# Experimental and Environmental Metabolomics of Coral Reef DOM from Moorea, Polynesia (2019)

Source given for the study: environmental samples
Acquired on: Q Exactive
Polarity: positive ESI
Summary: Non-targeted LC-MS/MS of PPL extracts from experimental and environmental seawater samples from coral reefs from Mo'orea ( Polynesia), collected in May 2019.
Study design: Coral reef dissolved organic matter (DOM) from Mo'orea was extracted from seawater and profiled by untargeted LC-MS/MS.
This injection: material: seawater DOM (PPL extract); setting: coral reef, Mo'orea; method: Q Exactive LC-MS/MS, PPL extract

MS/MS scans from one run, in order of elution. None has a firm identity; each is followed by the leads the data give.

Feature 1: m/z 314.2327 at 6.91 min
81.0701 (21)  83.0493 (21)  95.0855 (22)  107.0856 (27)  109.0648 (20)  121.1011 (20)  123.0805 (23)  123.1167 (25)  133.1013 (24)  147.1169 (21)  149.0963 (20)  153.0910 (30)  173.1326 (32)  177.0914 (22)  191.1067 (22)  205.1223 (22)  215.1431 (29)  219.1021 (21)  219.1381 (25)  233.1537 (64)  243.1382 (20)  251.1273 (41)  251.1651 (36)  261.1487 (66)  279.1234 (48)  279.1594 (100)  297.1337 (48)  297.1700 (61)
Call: C17H32NO4+; most likely C17H28O4 as [M+NH4]+. No structure assigned. A better scan would help confirm this.
Fragment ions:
  251.1651 C15H23O3+
  233.1537 C15H21O2+
  219.1381 C14H19O2+
  215.1431 C15H19O+
  153.0910 C9H13O2+
  149.0963 C10H13O+
  147.1169 C11H15+
  133.1013 C10H13+
  123.1167 C9H15+
  123.0805 C8H11O+
  121.1011 C9H13+
  109.0648 C7H9O+
  107.0856 C8H11+
  95.0855 C7H11+
  83.0493 C5H7O+
  81.0701 C6H9+

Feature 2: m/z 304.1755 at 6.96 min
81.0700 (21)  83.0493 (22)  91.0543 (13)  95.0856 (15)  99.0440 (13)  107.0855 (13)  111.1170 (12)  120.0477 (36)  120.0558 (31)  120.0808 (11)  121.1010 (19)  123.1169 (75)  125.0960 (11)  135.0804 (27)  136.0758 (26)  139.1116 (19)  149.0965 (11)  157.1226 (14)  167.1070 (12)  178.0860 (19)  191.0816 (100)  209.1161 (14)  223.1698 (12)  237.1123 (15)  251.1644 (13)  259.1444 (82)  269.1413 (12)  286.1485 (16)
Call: Composition C14H26NO6+; not identified further. A better scan would help confirm this.
Fragment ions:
  237.1123 C13H17O4+
  167.1070 C10H15O2+
  157.1226 C9H17O2+
  149.0965 C10H13O+
  139.1116 C9H15O+
  135.0804 C9H11O+
  125.0960 C8H13O+
  123.1169 C9H15+
  121.1010 C9H13+
  111.1170 C8H15+
  107.0855 C8H11+
  99.0440 C5H7O2+
  95.0856 C7H11+
  91.0543 C7H7+
  83.0493 C5H7O+
  81.0700 C6H9+

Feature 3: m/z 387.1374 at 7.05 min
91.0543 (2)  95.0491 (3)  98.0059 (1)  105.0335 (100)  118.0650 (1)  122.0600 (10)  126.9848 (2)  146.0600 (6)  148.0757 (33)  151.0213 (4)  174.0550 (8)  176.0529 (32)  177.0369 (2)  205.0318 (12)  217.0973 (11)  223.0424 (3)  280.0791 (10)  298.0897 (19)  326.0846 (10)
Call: C20H23N2O4S+; most likely C20H22N2O4S as [M+H]+. No structure assigned.
Fragment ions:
  326.0846 C18H16NO3S+
  298.0897 C17H16NO2S+
  280.0791 C17H14NOS+
  217.0973 C12H13N2O2+
  205.0318 C11H9O2S+
  176.0529 C10H10NS+
  174.0550 C10H8NO2+
  148.0757 C9H10NO+
  146.0600 C9H8NO+
  122.0600 C7H8NO+
  105.0335 C7H5O+

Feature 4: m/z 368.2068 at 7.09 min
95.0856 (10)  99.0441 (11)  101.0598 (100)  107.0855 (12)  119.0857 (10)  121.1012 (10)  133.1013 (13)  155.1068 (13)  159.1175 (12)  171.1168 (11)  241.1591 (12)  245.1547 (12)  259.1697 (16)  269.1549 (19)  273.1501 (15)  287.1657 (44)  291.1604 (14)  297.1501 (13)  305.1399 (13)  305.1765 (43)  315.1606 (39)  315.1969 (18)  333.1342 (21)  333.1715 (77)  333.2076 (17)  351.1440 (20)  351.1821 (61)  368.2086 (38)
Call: C19H30NO6+; most likely C19H26O6 as [M+NH4]+. No structure assigned.

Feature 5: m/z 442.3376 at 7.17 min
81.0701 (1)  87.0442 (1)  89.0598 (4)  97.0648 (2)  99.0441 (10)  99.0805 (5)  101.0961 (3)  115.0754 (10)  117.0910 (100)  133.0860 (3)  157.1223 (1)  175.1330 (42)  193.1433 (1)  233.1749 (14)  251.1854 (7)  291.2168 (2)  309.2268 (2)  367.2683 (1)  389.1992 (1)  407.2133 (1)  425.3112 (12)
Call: [M+NH4]+ of C21H44O8, probably PPG (7), CC(O)COC(C)COC(C)COC(C)COC(C)COC(C)COC(C)CO.
Chance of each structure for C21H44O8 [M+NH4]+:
  PPG (7), CC(O)COC(C)COC(C)COC(C)COC(C)COC(C)COC(C)CO, p=0.76
  CC(O)COCC(C)OCC(C)OCC(C)OCC(C)OCC(C)OCC(C)O, p=0.04
  something else, p=0.20
Fragment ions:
  425.3112 C21H45O8+
  251.1854 C12H27O5+
  233.1749 C12H25O4+
  175.1330 C9H19O3+
  117.0910 C6H13O2+
  115.0754 C6H11O2+
  99.0805 C6H11O+
  99.0441 C5H7O2+
  89.0598 C4H9O2+ (*COC(C)CO)

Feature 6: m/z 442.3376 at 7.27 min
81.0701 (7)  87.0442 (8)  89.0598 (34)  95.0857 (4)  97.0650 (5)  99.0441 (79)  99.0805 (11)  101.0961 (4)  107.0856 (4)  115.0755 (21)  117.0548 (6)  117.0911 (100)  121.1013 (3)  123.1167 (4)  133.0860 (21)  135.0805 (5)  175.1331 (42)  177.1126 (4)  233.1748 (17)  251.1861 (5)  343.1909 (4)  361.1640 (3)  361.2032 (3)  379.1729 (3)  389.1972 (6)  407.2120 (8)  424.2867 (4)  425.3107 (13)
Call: [M+NH4]+ of C21H44O8; a weak lead is PPG (7), CC(O)COC(C)COC(C)COC(C)COC(C)COC(C)COC(C)CO or something close to it.
Fragment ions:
  425.3107 C21H45O8+
  251.1861 C12H27O5+
  233.1748 C12H25O4+
  177.1126 C8H17O4+
  175.1331 C9H19O3+
  135.0805 C9H11O+
  133.0860 C6H13O3+
  123.1167 C9H15+
  117.0911 C6H13O2+
  117.0548 C5H9O3+
  115.0755 C6H11O2+
  101.0961 C6H13O+
  99.0805 C6H11O+
  99.0441 C5H7O2+
  97.0650 C6H9O+
  95.0857 C7H11+
  89.0598 C4H9O2+
  87.0442 C4H7O2+
  81.0701 C6H9+

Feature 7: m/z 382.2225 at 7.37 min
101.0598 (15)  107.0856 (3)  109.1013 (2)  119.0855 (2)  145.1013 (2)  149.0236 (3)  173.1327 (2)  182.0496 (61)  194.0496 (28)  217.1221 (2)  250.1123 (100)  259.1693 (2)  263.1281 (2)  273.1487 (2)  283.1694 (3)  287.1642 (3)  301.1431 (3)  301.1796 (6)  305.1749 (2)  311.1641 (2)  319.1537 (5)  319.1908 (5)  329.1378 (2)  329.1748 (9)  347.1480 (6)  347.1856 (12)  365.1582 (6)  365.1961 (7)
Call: Ion formula probably C20H32NO6+. Some main peaks are unassigned, so the spectrum may be mixed.

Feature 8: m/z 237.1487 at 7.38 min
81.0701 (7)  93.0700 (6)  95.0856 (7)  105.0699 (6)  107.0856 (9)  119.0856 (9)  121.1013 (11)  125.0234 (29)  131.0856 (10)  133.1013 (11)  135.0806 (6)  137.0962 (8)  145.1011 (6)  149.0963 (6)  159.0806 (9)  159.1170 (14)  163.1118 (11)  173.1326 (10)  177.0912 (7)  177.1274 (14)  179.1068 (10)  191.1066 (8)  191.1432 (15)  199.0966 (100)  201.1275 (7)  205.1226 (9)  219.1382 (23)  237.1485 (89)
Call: Composition C14H21O3+; not identified further.
Fragment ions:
  237.1485 C14H21O3+ precursor
  219.1382 C14H19O2+
  205.1226 C13H17O2+
  201.1275 C14H17O+
  191.1432 C13H19O+
  191.1066 C12H15O2+
  179.1068 C11H15O2+
  177.1274 C12H17O+
  177.0912 C11H13O2+
  173.1326 C13H17+
  163.1118 C11H15O+
  159.1170 C12H15+
  159.0806 C11H11O+
  149.0963 C10H13O+
  145.1011 C11H13+
  137.0962 C9H13O+
  135.0806 C9H11O+
  133.1013 C10H13+
  131.0856 C10H11+
  125.0234 C6H5O3+
  121.1013 C9H13+
  119.0856 C9H11+
  107.0856 C8H11+
  105.0699 C8H9+
  95.0856 C7H11+
  93.0700 C7H9+
  81.0701 C6H9+
